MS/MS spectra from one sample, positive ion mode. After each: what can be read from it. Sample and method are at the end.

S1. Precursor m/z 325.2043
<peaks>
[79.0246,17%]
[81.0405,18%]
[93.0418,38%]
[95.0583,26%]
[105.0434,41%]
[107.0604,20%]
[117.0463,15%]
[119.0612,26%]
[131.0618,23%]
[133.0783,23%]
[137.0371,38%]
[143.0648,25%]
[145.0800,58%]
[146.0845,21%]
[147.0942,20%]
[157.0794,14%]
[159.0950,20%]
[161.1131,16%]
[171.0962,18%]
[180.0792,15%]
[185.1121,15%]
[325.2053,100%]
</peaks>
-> Low-mass fragments fit 107.0604 C6H7N2+. Eluted at 275 s.

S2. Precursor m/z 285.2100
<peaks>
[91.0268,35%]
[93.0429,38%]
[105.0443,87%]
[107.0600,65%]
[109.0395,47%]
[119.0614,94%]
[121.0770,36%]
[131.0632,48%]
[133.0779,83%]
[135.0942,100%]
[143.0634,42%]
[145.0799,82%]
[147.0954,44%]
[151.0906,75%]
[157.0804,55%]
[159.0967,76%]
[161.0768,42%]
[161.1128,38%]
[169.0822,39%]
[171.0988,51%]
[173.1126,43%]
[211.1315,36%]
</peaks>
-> No confident match or formula. Eluted at 280 s.

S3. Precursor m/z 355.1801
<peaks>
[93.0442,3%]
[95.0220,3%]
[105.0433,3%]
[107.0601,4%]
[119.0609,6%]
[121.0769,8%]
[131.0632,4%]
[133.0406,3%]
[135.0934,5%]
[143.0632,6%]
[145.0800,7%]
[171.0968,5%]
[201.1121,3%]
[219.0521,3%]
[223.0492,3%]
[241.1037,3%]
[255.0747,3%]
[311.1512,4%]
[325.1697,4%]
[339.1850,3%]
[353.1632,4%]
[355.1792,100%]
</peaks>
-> Mass differences fit CH2O to 325.1697. Low-mass fragments fit 119.0609 C7H7N2+, 107.0601 C6H7N2+. Eluted at 285 s.

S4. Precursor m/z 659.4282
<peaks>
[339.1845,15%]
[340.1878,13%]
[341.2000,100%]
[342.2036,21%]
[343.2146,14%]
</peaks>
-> Tentative composition C40H60NaO6+. Another ion of the same compound would help confirm this. Some main peaks are unassigned, so the spectrum may be mixed. Eluted at 289 s.

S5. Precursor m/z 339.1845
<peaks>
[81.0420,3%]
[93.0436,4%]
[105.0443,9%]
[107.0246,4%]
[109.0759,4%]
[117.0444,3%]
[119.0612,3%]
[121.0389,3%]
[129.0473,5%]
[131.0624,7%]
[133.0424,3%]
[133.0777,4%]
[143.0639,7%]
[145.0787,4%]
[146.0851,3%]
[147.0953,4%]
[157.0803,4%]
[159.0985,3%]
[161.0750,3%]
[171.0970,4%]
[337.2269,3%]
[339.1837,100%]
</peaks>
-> Low-mass fragments fit 117.0444 C7H5N2+, 109.0759 C6H9N2+, 105.0443 C6H5N2+. Eluted at 290 s.

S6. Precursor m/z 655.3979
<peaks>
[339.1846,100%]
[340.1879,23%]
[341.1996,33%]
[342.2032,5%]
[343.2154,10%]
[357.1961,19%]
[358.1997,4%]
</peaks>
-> Tentative composition C40H56NaO6+. Some main peaks are unassigned, so the spectrum may be mixed. Eluted at 290 s.

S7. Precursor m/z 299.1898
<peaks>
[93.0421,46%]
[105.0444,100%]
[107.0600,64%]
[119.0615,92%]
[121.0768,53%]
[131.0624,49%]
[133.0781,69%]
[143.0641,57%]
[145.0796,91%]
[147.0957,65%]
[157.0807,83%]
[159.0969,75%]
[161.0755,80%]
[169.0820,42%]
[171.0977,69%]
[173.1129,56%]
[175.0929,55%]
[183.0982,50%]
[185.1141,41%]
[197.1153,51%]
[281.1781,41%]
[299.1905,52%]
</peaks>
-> Mass differences fit H2O to 281.1781. Low-mass fragments fit 107.0600 C6H7N2+. Eluted at 291 s.

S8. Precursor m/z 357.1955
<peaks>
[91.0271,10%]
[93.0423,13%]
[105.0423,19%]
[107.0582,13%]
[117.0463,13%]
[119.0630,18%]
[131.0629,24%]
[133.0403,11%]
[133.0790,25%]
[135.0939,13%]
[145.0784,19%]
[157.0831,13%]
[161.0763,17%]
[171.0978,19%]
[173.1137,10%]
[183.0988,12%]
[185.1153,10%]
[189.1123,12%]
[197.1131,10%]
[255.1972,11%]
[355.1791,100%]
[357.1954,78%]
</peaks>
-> No annotation. Eluted at 291 s.

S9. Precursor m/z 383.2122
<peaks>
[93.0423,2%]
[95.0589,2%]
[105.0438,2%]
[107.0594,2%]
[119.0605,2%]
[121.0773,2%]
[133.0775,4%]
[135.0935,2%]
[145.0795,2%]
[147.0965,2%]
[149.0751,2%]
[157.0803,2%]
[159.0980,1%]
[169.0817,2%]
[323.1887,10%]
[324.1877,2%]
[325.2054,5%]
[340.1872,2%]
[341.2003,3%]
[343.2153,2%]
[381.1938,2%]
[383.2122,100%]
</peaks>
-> Mass differences fit C2H2O to 341.2003. Low-mass fragments fit 119.0605 C7H7N2+. Eluted at 292 s.

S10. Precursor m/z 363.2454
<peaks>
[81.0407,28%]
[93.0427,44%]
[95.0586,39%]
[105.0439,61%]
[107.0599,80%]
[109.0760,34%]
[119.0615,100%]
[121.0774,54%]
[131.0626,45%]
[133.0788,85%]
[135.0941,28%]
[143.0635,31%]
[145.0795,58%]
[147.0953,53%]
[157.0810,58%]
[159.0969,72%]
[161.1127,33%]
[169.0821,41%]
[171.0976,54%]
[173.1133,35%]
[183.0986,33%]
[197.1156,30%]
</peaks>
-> Low-mass fragments fit 109.0760 C6H9N2+, 107.0599 C6H7N2+. Eluted at 294 s.

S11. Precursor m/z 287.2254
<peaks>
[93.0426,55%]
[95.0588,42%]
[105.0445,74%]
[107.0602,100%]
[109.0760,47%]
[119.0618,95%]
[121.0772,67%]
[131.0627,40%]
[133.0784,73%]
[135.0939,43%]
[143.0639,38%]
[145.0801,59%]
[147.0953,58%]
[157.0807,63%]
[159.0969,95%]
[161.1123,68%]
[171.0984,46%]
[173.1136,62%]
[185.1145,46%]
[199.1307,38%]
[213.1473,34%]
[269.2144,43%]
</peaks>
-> Mass differences fit H2O to 269.2144. Eluted at 297 s.

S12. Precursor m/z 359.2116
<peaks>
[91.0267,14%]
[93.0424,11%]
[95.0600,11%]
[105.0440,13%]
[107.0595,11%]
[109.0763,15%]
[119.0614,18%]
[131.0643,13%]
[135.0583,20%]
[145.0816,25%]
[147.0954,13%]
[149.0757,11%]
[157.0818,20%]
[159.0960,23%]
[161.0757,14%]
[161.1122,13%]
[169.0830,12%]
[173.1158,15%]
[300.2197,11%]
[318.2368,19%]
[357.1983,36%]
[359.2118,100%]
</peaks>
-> Low-mass fragments fit 109.0763 C6H9N2+, 95.0600 C5H7N2+. Eluted at 297 s.

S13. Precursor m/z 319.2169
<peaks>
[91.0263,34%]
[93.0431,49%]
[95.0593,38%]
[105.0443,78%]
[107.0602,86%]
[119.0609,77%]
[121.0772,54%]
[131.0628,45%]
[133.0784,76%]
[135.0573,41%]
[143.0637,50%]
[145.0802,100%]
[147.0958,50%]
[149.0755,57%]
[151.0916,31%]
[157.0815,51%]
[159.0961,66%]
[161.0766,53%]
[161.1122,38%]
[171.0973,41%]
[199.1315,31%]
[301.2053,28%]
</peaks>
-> Mass differences fit H2O to 301.2053. Low-mass fragments fit 107.0602 C6H7N2+, 105.0443 C6H5N2+. Eluted at 301 s.

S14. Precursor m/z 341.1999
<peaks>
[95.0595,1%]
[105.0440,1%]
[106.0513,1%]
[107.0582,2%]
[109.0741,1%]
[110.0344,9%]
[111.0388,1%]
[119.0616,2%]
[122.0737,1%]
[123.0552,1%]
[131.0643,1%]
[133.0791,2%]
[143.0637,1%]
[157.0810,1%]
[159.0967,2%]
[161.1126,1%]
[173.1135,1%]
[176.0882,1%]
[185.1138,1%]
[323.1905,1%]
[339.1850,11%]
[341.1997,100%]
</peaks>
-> Low-mass fragments fit 123.0552 C6H7N2O+, 110.0344 C4H4N3O+. Eluted at 301 s.

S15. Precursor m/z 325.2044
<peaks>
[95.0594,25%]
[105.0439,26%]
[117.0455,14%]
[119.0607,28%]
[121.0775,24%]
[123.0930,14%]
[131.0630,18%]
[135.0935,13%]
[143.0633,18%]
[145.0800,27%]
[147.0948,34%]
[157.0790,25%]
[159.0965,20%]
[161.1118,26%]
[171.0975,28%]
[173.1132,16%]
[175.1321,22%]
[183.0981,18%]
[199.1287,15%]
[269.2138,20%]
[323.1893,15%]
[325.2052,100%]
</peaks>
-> Low-mass fragments fit 119.0607 C7H7N2+. Eluted at 302 s.

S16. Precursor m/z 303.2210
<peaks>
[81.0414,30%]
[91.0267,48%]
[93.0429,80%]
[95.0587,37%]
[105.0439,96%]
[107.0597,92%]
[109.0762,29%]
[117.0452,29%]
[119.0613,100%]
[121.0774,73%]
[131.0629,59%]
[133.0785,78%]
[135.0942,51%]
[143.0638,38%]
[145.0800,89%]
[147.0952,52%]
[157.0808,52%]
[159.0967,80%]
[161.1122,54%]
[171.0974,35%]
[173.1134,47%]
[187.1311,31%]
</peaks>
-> Not annotated. Eluted at 302 s.

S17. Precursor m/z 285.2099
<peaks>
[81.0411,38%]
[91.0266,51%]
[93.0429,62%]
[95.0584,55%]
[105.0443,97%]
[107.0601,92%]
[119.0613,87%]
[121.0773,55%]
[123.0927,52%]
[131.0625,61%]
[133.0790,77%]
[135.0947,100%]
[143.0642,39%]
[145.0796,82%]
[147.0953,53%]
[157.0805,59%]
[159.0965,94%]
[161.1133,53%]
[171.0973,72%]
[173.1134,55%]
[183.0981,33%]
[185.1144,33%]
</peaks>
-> Unknown. Eluted at 305 s.

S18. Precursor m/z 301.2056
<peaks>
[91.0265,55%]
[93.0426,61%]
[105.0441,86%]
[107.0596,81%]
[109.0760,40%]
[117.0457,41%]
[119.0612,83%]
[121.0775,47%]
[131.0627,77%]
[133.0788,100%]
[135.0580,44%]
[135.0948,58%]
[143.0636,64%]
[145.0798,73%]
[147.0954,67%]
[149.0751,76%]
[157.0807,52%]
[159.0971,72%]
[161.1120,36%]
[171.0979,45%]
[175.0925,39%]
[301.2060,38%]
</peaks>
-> Low-mass fragments fit 109.0760 C6H9N2+. Eluted at 313 s.

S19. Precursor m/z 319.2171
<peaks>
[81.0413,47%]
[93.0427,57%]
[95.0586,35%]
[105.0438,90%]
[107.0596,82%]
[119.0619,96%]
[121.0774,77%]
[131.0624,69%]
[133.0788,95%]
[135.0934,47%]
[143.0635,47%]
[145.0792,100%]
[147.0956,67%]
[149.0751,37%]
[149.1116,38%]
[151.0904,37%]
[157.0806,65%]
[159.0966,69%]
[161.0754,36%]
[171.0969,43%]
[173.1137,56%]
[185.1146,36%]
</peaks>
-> No annotation. Eluted at 329 s.

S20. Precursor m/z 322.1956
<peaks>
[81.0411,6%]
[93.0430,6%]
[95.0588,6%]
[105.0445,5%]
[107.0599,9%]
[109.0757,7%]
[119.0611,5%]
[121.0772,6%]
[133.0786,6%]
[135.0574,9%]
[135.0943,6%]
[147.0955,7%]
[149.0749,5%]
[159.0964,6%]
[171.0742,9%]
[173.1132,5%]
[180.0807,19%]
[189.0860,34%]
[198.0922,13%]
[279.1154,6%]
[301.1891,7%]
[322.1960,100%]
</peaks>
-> Low-mass fragments fit 109.0757 C6H9N2+, 107.0599 C6H7N2+, 105.0445 C6H5N2+. Eluted at 338 s.

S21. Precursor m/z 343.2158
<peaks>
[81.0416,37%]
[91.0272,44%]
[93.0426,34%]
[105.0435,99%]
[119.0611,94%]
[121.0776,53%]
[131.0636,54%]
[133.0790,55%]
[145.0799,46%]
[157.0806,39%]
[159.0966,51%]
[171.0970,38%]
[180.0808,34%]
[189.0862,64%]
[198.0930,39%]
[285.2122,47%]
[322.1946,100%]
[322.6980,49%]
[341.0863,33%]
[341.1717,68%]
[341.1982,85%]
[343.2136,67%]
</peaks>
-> Not annotated. Eluted at 340 s.

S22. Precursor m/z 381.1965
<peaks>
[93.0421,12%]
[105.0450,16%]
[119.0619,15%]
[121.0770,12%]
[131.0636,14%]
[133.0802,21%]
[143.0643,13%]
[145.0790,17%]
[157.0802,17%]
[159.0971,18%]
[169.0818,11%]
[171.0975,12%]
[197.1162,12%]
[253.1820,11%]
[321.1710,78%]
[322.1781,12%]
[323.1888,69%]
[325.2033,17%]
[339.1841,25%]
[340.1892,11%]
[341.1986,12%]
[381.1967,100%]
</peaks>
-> Mass differences fit C2H2O to 339.1841. Low-mass fragments fit 105.0450 C6H5N2+. Eluted at 344 s.

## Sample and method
Organism or sample type: Lobophytum sp.
Mass spectrometer: maXis
Study design: Extracts of soft corals of the genus Lobophytum collected at Sabang Island were profiled by LC-MS/MS for diterpenes (cembranoids) and analysed by molecular networking.
Sample: material: soft coral extract
Title: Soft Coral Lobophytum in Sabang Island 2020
